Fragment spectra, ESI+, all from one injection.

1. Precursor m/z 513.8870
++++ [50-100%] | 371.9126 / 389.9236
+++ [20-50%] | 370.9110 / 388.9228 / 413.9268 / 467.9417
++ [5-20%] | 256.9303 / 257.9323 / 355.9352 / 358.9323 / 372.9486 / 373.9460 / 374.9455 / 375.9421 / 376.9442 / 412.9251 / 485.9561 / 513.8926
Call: Reads as inorganic or metal-containing ion. RT = 1.2 min

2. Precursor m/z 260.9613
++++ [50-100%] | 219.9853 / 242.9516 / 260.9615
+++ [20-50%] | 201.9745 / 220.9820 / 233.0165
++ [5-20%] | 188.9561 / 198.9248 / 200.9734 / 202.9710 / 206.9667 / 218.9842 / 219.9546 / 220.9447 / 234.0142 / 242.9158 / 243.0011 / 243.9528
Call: Reads as inorganic or metal-containing ion. RT = 1.3 min

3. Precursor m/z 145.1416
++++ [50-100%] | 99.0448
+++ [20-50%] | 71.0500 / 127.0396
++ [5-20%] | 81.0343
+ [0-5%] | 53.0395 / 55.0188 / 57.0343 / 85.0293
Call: Not annotated. RT = 0.8 min

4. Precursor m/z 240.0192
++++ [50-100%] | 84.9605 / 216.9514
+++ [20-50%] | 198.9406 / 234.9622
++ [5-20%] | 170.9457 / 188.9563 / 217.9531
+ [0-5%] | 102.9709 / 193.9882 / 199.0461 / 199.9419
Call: Reads as inorganic or metal-containing ion. RT = 1.3 min

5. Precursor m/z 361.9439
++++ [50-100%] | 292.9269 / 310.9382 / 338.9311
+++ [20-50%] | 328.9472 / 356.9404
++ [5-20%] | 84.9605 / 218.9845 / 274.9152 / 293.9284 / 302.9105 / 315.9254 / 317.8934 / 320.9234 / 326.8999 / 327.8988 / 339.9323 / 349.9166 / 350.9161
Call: Reads as inorganic or metal-containing ion. RT = 1.3 min

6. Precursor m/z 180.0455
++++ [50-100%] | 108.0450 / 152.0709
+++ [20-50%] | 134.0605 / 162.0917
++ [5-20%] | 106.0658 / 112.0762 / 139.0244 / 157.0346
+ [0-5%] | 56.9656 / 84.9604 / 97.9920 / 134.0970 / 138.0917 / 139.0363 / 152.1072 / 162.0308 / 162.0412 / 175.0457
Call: Fragments with one fitting formula: 106.0658 C7H8N+. RT = 1.1 min

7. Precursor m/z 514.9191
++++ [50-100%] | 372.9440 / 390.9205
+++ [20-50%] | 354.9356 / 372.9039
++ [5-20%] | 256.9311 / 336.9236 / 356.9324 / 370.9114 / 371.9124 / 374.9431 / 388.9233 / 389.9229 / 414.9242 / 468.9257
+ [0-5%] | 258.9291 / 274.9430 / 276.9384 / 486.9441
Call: Reads as inorganic or metal-containing ion. RT = 1.3 min

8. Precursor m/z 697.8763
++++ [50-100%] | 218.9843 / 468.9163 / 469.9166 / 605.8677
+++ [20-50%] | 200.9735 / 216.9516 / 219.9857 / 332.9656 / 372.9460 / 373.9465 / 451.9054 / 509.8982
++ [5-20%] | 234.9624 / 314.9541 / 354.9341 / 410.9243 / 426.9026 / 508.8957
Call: Reads as inorganic or metal-containing ion. RT = 1.3 min

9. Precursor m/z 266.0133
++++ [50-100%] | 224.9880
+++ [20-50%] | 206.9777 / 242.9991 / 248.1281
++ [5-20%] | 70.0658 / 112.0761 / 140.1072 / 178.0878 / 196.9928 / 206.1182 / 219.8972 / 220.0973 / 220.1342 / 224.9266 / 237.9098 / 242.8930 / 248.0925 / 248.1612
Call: No annotation. RT = 0.7 min

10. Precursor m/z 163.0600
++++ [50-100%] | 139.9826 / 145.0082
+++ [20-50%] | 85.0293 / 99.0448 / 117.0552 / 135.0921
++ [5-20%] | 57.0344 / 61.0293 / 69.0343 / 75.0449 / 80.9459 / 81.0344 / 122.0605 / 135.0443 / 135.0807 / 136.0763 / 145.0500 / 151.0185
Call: Composition C6H11O5+; not identified further. RT = 1.0 min

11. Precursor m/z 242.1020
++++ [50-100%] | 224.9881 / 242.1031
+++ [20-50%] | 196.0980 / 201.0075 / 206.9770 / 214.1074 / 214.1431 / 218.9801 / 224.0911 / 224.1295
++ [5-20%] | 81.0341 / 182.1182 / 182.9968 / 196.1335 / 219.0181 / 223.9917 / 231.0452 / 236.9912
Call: Ion C11H16NO5+, likely [M+H]+ of C11H15NO5; structure open. RT = 0.9 min

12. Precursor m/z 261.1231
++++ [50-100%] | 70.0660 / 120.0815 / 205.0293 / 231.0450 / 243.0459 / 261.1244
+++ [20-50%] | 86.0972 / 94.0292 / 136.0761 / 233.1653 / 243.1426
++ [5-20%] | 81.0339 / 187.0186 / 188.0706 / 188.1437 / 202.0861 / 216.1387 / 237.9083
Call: Ion formula probably C14H17N2O3+. RT = 1.0 min

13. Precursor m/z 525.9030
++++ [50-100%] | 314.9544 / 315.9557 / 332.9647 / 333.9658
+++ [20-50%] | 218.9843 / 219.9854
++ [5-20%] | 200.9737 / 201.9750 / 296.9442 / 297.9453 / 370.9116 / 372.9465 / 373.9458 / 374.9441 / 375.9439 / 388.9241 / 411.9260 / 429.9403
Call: Reads as inorganic or metal-containing ion. RT = 1.2 min

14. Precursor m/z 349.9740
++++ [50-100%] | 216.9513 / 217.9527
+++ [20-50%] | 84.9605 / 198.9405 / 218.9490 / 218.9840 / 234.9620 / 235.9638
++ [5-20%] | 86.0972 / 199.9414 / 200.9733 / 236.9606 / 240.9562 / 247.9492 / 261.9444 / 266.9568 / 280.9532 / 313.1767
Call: Reads as inorganic or metal-containing ion. RT = 1.3 min

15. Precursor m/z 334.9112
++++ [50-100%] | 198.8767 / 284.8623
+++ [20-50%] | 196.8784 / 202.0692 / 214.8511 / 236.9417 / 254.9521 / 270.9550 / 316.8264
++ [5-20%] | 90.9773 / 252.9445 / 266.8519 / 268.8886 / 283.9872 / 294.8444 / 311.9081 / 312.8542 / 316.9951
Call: Reads as inorganic or metal-containing ion. RT = 1.3 min

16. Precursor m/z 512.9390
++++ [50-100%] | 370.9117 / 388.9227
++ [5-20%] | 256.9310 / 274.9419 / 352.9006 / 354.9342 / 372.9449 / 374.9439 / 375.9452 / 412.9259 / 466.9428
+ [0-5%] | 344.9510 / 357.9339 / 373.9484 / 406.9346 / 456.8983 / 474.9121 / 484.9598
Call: Reads as inorganic or metal-containing ion. RT = 1.3 min

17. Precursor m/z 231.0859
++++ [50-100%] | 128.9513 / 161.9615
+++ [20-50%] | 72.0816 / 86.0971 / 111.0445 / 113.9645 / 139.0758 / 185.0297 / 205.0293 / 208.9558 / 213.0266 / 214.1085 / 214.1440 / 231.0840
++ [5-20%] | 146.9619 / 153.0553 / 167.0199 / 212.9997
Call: Fragments with one fitting formula: 153.0553 C8H9O3+, 111.0445 C6H7O2+, 72.0816 C4H10N+. RT = 0.9 min

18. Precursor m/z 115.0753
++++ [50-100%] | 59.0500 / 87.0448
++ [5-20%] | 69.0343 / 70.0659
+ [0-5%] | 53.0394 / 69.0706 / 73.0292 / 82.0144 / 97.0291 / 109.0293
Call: Ion C6H11O2+, likely [M+H]+ of C6H10O2; structure open. RT = 1.1 min.
Possible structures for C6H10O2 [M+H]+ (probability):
- Ethyl methacrylate, C=C(C)C(=O)OCC 39%
- Ethyl crotonate, CC=CC(=O)OCC 6%
- 6-ethyl-2,5-dioxabicyclo[2.1.1]hexane, CCC1C2COC1O2 4%
- none of these 51%
Fragment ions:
- 87.0448: C4H7O2+
- 73.0292: C3H5O2+
- 69.0343: C4H5O+
- 59.0500: C3H7O+

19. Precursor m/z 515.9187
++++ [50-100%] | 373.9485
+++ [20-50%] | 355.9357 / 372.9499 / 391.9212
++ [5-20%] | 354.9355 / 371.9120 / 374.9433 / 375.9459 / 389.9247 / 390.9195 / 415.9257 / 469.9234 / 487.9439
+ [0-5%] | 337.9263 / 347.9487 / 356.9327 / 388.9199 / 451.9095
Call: Reads as inorganic or metal-containing ion. RT = 1.2 min

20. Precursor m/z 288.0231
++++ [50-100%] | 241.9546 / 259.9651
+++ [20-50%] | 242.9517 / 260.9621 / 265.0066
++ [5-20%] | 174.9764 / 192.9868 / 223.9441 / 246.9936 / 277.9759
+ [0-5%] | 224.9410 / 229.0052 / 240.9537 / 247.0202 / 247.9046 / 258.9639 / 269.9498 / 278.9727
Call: Reads as inorganic or metal-containing ion. RT = 1.2 min

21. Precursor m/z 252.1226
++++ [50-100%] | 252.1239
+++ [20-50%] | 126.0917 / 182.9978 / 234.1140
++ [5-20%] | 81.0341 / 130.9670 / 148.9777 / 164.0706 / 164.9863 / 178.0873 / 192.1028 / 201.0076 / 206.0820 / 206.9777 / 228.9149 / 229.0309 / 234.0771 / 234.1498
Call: Ion C13H18NO4+, likely [M+H]+ of C13H17NO4; structure open. RT = 0.8 min.
Possible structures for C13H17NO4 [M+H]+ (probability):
- CCC(C)N1CC23C=CC(O2)C(C(=O)O)C3C1=O 19%
- CCCCN1CC23C=CC(O2)C(C(=O)O)C3C1=O 4%
- CC(C)CN1CC23C=CC(O2)C(C(=O)O)C3C1=O 3%
- none of these 74%
Fragment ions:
- 252.1239: precursor
- 234.1140: C13H16NO3+
- 206.0820: C11H12NO3+
- 192.1028: C11H14NO2+
- 178.0873: C10H12NO2+
- 164.0706: C9H10NO2+
- 126.0917: C7H12NO+
- 81.0341: C5H5O+

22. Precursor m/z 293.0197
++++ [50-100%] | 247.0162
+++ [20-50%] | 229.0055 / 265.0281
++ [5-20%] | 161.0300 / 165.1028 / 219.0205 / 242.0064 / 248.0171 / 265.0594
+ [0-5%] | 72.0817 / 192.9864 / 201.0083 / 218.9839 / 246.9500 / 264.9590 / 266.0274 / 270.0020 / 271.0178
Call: Losses from the precursor: CH2O2 to 247.0162, CH2O2 + H2O to 229.0055. RT = 1.2 min

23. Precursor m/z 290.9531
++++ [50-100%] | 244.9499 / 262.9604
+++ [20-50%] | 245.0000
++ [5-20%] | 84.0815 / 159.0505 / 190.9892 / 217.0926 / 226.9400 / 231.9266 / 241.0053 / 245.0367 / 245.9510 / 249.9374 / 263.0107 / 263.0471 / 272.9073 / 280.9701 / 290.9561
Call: Losses from the precursor: CO to 262.9604, CH2O2 to 244.9499. Fragments with one fitting formula: 84.0815 C5H10N+. RT = 1.2 min

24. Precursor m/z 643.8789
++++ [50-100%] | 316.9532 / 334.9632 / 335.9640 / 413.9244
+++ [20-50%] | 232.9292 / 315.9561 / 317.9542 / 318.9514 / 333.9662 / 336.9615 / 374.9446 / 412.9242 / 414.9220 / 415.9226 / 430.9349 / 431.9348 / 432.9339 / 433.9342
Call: Reads as inorganic or metal-containing ion. RT = 1.2 min

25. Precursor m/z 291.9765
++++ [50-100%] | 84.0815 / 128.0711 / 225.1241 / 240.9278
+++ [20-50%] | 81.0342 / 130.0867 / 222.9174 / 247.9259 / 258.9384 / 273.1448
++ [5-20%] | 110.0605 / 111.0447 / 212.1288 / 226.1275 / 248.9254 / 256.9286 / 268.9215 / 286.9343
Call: Fragments with one fitting formula: 84.0815 C5H10N+, 81.0342 C5H5O+. Commonly read as 84.0815 (lysine or pipecolate immonium), though other structures fit. RT = 1.3 min

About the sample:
Source given for the study: cereal vinegar sediment (food)
Acquired on: Q Exactive HF-X
Preparation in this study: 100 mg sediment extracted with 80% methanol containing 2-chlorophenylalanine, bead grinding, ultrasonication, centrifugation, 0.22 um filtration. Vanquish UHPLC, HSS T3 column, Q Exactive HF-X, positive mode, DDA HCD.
Run details: method: positive mode, HSS T3, Q Exactive HF-X; material: cereal vinegar sediment; extract: 80% methanol
Dataset: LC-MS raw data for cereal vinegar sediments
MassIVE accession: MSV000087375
